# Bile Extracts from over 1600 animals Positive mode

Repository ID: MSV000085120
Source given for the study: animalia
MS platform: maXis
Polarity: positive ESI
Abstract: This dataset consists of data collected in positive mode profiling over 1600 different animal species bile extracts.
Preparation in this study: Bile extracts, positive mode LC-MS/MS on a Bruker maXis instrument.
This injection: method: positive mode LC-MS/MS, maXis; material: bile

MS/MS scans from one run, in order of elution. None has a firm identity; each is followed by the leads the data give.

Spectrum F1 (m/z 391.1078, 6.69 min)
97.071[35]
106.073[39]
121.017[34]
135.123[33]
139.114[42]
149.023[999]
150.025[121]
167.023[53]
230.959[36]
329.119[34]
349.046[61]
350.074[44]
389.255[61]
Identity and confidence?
Best ion formula, uncertain: C21H21NaO4P+. This ion alone may not settle the call.

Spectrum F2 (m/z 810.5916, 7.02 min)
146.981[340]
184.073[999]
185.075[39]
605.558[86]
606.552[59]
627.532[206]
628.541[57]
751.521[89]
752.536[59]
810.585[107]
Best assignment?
The ion is C44H86NNaO8P+. This scan alone may not settle the call. Estimated probability 0.92.

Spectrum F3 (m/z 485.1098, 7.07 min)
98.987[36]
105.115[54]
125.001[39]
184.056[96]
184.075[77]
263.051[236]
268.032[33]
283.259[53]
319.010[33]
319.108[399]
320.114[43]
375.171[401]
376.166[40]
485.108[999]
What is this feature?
Best ion formula, uncertain: C23H21F3N2NaO3S+. This ion alone may not settle the call.

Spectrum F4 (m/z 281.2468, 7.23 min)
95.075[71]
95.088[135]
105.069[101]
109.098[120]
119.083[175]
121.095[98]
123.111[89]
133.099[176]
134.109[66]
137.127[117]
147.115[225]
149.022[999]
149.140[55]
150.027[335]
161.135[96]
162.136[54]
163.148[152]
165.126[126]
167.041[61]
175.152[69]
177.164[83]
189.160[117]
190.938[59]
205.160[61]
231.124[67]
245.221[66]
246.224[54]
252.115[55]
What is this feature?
The ion is C18H33O2+. This scan alone may not settle the call. Much of the strong signal is not assigned to this ion.

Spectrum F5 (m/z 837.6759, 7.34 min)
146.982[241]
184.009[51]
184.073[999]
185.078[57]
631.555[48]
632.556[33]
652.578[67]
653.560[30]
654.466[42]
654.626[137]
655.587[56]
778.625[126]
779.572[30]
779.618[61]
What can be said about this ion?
Best ion formula, uncertain: C47H95N2NaO6P+. This scan alone may not settle the call. Estimated probability 0.70.

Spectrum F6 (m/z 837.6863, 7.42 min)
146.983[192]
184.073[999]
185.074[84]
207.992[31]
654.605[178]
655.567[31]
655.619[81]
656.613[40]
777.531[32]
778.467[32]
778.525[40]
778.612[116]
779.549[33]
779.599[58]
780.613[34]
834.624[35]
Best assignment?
Best ion formula, uncertain: C47H95N2NaO6P+. Estimated probability 0.74.

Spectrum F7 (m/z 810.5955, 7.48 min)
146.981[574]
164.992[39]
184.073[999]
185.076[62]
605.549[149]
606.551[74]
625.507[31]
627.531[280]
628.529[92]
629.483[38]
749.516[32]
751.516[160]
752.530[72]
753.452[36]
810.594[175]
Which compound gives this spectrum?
Probably PC 38:4, C46H84NO8P, as [M+H]+. This scan alone may not settle the call. Estimated probability 0.89.

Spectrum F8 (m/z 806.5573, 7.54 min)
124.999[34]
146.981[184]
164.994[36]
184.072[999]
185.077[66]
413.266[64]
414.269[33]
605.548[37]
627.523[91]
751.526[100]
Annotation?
A weak lead: PC 38:7, C46H78NO8P, [M+H]+. The selected precursor is its M+2 isotope peak. Estimated probability 0.68.

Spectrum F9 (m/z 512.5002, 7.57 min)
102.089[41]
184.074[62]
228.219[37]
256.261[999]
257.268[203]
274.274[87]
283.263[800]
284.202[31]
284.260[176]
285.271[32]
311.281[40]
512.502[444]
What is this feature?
The ion is C32H66NO3+. This scan alone may not settle the call.

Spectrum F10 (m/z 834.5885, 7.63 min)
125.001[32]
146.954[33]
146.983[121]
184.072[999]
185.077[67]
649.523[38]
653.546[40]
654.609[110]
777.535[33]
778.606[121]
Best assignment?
Best ion formula, uncertain: C48H83NO8P+. The selected precursor is its M+2 isotope peak. Estimated probability 0.57.

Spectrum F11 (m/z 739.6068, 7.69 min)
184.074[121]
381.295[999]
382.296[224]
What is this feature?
Best ion formula, uncertain: C42H84NaO8+. This scan alone may not settle the call. Estimated probability 0.75.

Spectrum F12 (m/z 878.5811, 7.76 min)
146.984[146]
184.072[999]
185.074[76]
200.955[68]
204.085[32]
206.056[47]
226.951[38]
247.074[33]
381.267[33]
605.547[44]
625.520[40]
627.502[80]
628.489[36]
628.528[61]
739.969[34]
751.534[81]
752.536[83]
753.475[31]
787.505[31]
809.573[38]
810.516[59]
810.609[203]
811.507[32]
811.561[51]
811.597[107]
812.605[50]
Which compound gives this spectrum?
Best ion formula, uncertain: C47H86NNaO10P+. This ion alone may not settle the call. Estimated probability 0.65.

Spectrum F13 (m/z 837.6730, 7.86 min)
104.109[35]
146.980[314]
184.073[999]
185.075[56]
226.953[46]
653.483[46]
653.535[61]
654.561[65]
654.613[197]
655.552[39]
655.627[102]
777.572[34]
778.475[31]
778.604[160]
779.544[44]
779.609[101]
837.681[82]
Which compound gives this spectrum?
Best ion formula, uncertain: C47H93N2NaO6P+. The selected precursor is its M+2 isotope peak. Estimated probability 0.61.

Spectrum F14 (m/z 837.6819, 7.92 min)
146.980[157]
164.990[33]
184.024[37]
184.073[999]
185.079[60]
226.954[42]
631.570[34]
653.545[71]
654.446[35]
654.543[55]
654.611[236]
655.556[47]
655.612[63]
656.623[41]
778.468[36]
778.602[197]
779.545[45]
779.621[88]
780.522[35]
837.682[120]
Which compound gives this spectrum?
Best ion formula, uncertain: C47H95N2NaO6P+. Estimated probability 0.74.

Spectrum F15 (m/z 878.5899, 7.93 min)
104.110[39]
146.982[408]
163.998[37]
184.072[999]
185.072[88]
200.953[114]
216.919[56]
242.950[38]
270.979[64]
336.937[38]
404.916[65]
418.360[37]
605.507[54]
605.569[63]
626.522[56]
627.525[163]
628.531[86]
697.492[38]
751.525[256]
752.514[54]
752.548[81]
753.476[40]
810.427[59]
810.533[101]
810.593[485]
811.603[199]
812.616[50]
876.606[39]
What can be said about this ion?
Best ion formula, uncertain: C47H86NNaO10P+. This ion alone may not settle the call. Estimated probability 0.84.

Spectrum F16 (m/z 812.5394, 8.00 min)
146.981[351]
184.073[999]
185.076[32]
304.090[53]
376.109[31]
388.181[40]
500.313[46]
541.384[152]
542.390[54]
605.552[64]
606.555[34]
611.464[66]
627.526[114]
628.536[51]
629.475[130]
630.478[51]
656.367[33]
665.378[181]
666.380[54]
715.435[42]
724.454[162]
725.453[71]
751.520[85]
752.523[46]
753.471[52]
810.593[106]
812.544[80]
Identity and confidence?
Best ion formula, uncertain: C44H79NO10P+. This scan alone may not settle the call. Estimated probability 0.82.

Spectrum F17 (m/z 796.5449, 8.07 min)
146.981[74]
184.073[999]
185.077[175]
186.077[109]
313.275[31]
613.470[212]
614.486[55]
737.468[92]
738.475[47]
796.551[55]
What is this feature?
Assigned ions: 737.468 C39H71NaO9P+, 146.981 C2H5NaO4P+. Best ion formula, uncertain: C42H80NNaO9P+. Estimated probability 0.64.

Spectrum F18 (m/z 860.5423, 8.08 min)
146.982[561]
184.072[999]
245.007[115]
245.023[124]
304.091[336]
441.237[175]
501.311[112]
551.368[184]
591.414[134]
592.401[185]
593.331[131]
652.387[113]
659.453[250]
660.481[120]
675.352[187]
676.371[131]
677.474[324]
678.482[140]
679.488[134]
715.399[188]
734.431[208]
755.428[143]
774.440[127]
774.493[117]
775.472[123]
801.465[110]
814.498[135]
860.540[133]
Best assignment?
Fragment formulas: 814.498 C46H73NO9P+, 715.399 C40H60O9P+, 551.368 C28H56O8P+, 441.237 C23H38O6P+. Best ion formula, uncertain: C48H79NO10P+. Estimated probability 0.59.

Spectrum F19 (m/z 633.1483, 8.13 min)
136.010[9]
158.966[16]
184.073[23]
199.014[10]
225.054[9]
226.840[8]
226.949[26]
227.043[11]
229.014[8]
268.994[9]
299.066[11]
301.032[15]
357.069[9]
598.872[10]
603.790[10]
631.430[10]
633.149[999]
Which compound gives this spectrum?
Reads as siloxane background ion. This scan alone may not settle the call. Estimated probability 0.93.
